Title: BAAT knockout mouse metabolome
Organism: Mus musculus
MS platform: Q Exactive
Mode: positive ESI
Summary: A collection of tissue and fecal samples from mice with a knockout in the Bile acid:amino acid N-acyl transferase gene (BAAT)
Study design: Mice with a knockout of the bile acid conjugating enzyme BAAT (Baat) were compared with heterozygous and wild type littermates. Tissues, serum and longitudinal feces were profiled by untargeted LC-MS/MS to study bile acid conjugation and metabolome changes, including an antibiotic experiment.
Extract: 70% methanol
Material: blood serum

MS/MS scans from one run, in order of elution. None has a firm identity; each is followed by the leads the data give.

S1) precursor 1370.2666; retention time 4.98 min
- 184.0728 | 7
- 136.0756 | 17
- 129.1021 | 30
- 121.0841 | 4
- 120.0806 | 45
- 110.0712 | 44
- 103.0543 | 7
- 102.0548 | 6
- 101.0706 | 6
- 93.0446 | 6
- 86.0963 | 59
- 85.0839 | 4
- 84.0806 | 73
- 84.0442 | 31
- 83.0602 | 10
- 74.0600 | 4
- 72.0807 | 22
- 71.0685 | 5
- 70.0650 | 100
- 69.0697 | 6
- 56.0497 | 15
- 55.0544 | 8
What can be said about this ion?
Fragments with one fitting formula: 129.1021 C6H13N2O+, 120.0806 C8H10N+, 110.0712 C5H8N3+, 86.0963 C5H12N+, 84.0806 C5H10N+, 84.0442 C4H6NO+, 72.0807 C4H10N+, 70.0650 C4H8N+. Formula: undetermined. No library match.

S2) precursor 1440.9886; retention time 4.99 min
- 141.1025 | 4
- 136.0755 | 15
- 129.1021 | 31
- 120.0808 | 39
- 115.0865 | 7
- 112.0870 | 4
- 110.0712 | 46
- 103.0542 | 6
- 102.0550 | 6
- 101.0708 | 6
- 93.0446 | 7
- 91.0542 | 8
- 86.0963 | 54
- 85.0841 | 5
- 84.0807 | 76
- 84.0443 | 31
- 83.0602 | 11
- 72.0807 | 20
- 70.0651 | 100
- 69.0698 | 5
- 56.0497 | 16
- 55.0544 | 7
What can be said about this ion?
Fragments with one fitting formula: 129.1021 C6H13N2O+, 120.0808 C8H10N+, 110.0712 C5H8N3+, 86.0963 C5H12N+, 84.0807 C5H10N+, 84.0443 C4H6NO+, 72.0807 C4H10N+, 70.0651 C4H8N+. Formula: undetermined. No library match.

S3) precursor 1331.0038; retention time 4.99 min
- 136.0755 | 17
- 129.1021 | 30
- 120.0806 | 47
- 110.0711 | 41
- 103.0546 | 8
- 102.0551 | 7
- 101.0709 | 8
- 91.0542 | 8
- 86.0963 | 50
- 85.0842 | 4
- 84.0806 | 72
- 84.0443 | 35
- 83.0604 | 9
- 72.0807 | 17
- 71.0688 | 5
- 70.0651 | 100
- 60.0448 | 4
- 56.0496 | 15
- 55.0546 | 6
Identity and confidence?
Fragments with one fitting formula: 129.1021 C6H13N2O+, 120.0806 C8H10N+, 110.0711 C5H8N3+, 86.0963 C5H12N+, 84.0806 C5H10N+, 84.0443 C4H6NO+, 72.0807 C4H10N+, 70.0651 C4H8N+. Formula: undetermined. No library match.

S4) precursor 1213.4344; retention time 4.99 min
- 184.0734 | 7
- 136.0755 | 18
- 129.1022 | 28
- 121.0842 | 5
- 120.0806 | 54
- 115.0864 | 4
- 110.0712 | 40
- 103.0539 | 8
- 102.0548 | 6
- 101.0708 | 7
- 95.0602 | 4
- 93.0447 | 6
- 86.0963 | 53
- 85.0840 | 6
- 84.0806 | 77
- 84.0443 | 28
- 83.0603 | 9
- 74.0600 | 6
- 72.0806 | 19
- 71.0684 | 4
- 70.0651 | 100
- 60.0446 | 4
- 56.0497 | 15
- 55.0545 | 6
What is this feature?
Fragments with one fitting formula: 129.1022 C6H13N2O+, 120.0806 C8H10N+, 110.0712 C5H8N3+, 86.0963 C5H12N+, 84.0806 C5H10N+, 84.0443 C4H6NO+, 72.0806 C4H10N+, 70.0651 C4H8N+. Formula: undetermined. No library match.

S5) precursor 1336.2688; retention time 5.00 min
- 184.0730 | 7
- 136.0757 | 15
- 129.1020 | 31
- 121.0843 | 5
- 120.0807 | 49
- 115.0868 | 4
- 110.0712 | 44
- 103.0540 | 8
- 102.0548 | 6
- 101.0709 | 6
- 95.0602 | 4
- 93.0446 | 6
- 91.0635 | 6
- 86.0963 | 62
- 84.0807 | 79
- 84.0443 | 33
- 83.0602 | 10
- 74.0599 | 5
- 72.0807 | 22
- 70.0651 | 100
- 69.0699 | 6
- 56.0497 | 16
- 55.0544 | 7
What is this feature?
Fragments with one fitting formula: 129.1020 C6H13N2O+, 120.0807 C8H10N+, 110.0712 C5H8N3+, 86.0963 C5H12N+, 84.0807 C5H10N+, 84.0443 C4H6NO+, 72.0807 C4H10N+, 70.0651 C4H8N+. Formula: undetermined. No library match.

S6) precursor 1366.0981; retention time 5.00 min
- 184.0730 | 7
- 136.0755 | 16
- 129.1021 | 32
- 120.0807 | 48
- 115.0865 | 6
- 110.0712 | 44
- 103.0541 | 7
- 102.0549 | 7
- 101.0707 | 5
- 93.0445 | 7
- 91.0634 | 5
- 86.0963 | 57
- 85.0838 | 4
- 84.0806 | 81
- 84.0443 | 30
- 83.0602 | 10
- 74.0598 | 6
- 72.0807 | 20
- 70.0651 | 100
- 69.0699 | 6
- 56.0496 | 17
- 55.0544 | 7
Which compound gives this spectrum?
Fragments with one fitting formula: 129.1021 C6H13N2O+, 120.0807 C8H10N+, 110.0712 C5H8N3+, 86.0963 C5H12N+, 84.0806 C5H10N+, 84.0443 C4H6NO+, 72.0807 C4H10N+, 70.0651 C4H8N+. Formula: undetermined. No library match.

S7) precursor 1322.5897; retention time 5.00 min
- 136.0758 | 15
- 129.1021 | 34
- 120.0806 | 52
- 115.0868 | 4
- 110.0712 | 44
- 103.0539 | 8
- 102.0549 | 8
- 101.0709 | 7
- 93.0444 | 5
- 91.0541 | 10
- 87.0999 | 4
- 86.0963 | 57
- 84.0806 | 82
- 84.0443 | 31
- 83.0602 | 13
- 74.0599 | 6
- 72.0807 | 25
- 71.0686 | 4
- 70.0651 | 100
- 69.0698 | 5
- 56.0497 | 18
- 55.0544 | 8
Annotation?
Fragments with one fitting formula: 129.1021 C6H13N2O+, 120.0806 C8H10N+, 110.0712 C5H8N3+, 86.0963 C5H12N+, 84.0806 C5H10N+, 84.0443 C4H6NO+, 72.0807 C4H10N+, 70.0651 C4H8N+. Formula: undetermined. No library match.

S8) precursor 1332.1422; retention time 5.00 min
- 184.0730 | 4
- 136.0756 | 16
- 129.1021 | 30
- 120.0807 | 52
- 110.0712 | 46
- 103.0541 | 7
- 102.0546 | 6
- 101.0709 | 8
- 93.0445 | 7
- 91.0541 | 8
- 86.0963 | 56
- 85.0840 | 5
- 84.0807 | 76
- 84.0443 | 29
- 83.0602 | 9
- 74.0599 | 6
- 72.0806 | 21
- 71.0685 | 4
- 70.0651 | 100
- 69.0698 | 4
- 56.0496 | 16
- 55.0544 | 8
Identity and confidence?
Fragments with one fitting formula: 129.1021 C6H13N2O+, 120.0807 C8H10N+, 110.0712 C5H8N3+, 86.0963 C5H12N+, 84.0807 C5H10N+, 84.0443 C4H6NO+, 72.0806 C4H10N+, 70.0651 C4H8N+. Formula: undetermined. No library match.

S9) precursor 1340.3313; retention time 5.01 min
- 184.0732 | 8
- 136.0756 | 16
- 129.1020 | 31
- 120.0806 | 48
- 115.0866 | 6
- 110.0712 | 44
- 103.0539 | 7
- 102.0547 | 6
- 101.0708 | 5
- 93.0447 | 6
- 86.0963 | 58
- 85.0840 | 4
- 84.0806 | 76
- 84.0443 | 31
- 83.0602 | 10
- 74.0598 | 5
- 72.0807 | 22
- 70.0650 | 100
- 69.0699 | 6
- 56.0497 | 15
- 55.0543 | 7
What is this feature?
Fragments with one fitting formula: 129.1020 C6H13N2O+, 120.0806 C8H10N+, 110.0712 C5H8N3+, 86.0963 C5H12N+, 84.0806 C5H10N+, 84.0443 C4H6NO+, 72.0807 C4H10N+, 70.0650 C4H8N+. Formula: undetermined. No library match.

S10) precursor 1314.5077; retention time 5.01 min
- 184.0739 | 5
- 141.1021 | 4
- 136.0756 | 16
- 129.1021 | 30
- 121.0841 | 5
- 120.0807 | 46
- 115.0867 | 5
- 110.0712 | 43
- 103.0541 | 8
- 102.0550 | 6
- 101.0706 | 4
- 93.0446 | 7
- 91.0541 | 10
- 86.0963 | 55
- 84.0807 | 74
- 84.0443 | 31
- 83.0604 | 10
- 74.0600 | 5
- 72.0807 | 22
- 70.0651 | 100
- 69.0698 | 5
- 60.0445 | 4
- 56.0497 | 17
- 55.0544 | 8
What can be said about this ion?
Fragments with one fitting formula: 129.1021 C6H13N2O+, 120.0807 C8H10N+, 110.0712 C5H8N3+, 86.0963 C5H12N+, 84.0807 C5H10N+, 84.0443 C4H6NO+, 72.0807 C4H10N+, 70.0651 C4H8N+. Formula: undetermined. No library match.

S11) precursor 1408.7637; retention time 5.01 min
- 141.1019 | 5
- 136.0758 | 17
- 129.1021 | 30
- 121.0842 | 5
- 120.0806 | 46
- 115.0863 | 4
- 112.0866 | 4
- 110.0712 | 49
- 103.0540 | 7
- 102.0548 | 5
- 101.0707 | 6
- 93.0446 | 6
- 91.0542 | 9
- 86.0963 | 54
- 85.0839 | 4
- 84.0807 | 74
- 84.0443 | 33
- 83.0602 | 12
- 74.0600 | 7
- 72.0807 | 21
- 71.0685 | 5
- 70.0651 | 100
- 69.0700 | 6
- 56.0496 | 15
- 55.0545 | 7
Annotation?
Fragments with one fitting formula: 129.1021 C6H13N2O+, 120.0806 C8H10N+, 110.0712 C5H8N3+, 86.0963 C5H12N+, 84.0807 C5H10N+, 84.0443 C4H6NO+, 72.0807 C4H10N+, 70.0651 C4H8N+. Formula: undetermined. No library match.

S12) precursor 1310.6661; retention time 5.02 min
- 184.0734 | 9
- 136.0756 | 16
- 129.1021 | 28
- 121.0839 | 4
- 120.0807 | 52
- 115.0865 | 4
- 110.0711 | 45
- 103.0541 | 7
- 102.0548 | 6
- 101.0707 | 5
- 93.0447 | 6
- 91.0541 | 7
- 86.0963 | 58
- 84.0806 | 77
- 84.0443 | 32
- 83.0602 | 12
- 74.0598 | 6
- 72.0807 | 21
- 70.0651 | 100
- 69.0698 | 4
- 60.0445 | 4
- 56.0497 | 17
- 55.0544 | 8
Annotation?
Fragments with one fitting formula: 129.1021 C6H13N2O+, 120.0807 C8H10N+, 110.0711 C5H8N3+, 86.0963 C5H12N+, 84.0806 C5H10N+, 84.0443 C4H6NO+, 72.0807 C4H10N+, 70.0651 C4H8N+. Formula: undetermined. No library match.

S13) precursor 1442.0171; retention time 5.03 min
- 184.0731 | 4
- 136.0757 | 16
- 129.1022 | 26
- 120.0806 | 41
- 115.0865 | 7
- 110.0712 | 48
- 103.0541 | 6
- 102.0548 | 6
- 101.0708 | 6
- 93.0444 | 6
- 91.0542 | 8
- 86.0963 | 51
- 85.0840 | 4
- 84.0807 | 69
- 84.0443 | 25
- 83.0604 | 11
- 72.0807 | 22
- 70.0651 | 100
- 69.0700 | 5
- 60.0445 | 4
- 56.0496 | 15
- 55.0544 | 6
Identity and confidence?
Fragments with one fitting formula: 129.1022 C6H13N2O+, 120.0806 C8H10N+, 110.0712 C5H8N3+, 86.0963 C5H12N+, 84.0807 C5H10N+, 84.0443 C4H6NO+, 72.0807 C4H10N+, 70.0651 C4H8N+. Formula: undetermined. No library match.

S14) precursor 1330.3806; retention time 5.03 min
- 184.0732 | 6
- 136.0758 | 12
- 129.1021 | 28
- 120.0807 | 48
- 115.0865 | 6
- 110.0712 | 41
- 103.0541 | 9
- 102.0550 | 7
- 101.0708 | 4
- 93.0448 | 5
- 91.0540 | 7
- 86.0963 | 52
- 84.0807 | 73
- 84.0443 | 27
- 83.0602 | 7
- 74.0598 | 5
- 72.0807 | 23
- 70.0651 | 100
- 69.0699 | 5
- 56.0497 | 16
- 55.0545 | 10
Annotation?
Fragments with one fitting formula: 129.1021 C6H13N2O+, 120.0807 C8H10N+, 110.0712 C5H8N3+, 86.0963 C5H12N+, 84.0807 C5H10N+, 84.0443 C4H6NO+, 72.0807 C4H10N+, 70.0651 C4H8N+. Formula: undetermined. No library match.

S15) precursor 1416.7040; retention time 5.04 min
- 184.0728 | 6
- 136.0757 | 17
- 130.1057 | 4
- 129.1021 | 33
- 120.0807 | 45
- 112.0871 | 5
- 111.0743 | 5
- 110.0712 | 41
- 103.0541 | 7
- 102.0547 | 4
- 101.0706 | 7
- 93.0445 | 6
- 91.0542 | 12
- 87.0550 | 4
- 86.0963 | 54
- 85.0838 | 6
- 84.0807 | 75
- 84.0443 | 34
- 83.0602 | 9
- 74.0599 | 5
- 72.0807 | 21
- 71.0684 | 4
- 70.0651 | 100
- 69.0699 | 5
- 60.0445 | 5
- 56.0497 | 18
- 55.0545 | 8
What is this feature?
Fragments with one fitting formula: 129.1021 C6H13N2O+, 120.0807 C8H10N+, 110.0712 C5H8N3+, 86.0963 C5H12N+, 84.0807 C5H10N+, 84.0443 C4H6NO+, 72.0807 C4H10N+, 70.0651 C4H8N+. Formula: undetermined. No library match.

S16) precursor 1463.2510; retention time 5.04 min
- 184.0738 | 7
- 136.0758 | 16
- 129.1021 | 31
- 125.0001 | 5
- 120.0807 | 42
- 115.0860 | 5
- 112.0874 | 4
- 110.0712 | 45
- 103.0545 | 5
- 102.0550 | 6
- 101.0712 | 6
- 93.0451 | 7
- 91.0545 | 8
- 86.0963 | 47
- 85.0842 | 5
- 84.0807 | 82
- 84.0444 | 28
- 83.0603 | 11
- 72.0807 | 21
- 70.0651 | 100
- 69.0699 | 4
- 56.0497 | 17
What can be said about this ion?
Fragments with one fitting formula: 129.1021 C6H13N2O+, 120.0807 C8H10N+, 110.0712 C5H8N3+, 86.0963 C5H12N+, 84.0807 C5H10N+, 84.0444 C4H6NO+, 72.0807 C4H10N+, 70.0651 C4H8N+. Formula: undetermined. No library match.
